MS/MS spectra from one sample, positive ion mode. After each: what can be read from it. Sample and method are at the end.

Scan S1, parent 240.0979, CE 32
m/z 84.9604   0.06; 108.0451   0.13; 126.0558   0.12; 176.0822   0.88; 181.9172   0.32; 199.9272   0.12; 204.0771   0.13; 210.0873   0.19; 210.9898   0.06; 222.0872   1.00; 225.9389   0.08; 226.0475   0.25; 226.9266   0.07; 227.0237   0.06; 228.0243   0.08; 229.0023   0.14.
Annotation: Best ion formula, uncertain: C10H14N3O4+. RT = 3.2 min.
Peak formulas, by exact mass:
222.0872 = C10H12N3O3+
210.0873 = C9H12N3O3+
204.0771 = C10H10N3O2+
176.0822 = C9H10N3O+
126.0558 = C6H8NO2+
108.0451 = C6H6NO+

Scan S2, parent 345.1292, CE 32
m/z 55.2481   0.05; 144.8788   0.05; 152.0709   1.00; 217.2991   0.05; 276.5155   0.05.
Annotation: Ion formula C14H21N2O8+; adduct and structure open. This scan alone may not settle the call. RT = 3.2 min.
Peak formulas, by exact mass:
152.0709 = C8H10NO2+

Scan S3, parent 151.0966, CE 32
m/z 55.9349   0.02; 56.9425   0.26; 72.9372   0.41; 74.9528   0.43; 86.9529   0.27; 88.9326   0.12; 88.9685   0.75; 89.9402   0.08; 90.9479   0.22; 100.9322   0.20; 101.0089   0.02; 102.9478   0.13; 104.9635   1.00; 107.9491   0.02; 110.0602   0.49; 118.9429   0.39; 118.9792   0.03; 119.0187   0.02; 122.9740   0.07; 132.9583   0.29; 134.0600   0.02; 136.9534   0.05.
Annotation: Likely inorganic or metal-containing ion. The spectrum may be mixed. RT = 3.2 min

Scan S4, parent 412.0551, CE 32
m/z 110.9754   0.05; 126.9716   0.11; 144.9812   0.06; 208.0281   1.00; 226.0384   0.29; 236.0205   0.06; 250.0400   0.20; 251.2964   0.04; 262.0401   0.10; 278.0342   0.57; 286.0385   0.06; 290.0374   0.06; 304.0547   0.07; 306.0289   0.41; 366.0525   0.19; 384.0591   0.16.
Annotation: Not annotated. RT = 3.2 min

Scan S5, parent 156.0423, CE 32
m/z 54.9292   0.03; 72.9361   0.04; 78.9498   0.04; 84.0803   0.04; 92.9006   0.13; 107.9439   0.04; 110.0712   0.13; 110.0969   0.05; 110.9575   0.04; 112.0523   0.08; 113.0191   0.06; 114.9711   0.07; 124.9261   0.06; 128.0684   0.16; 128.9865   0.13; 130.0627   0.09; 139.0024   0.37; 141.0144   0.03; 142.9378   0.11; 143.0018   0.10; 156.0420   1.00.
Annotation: Precursor loses CO2 to 112.0523. RT = 3.2 min

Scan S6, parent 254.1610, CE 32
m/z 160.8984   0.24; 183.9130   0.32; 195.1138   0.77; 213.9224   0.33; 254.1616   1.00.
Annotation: Ion formula C11H20N5O2+; adduct and structure open. This scan alone may not settle the call. RT = 3.2 min

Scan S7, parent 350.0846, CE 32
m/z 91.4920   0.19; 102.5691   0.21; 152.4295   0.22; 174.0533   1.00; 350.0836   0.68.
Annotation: [M+Na]+ of C14H17NO8; a weak lead is Acetaminophen glucuronide, CC(=O)Nc1ccc(OC2OC(C(=O)O)C(O)C(O)C2O)cc1 or something close to it. Likely class: Organooxygen compounds. This scan alone may not settle the call. RT = 3.3 min.
Candidates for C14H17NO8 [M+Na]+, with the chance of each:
Acetaminophen glucuronide, CC(=O)Nc1ccc(OC2OC(C(=O)O)C(O)C(O)C2O)cc1 69%
CC(=O)Nc1ccccc1OC1OC(C(=O)O)C(O)C(O)C1O 10%
something else 21%
Peak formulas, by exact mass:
350.0836 = precursor
174.0533 = C8H9NNaO2+

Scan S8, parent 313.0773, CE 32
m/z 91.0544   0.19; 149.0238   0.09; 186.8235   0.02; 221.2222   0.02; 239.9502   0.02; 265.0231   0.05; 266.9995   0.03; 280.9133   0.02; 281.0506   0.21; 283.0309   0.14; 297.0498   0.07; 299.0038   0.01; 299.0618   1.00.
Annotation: Precursor loses CH4O to 281.0506. Fragments with one fitting formula: 91.0544 C7H7+. Commonly read as 91.0544 (benzyl or tropylium), though other structures fit. RT = 3.2 min

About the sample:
Sample origin: Homo sapiens
MS platform: Thermo Q Exactive HF-X Orbitrap
This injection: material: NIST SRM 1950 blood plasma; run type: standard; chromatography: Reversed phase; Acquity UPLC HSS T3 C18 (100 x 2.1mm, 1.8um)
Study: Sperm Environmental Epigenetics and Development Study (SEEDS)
